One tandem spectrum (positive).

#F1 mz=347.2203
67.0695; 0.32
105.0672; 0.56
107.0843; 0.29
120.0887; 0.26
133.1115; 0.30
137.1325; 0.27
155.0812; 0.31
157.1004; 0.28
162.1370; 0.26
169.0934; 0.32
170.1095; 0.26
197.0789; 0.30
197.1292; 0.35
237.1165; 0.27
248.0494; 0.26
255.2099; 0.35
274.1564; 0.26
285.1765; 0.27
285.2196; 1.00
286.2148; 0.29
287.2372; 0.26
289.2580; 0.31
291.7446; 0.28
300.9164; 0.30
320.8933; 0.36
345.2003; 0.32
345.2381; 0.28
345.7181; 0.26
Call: Best ion formula, uncertain: C21H31O4+. Retention time: 349 s.

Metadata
Sample origin: Cyanobacteria
MS platform: maXis
Preparation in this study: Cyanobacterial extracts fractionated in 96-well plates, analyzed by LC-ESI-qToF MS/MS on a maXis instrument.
Method: LC-ESI-qToF MS/MS, maXis
Dataset: Cyanobacteria
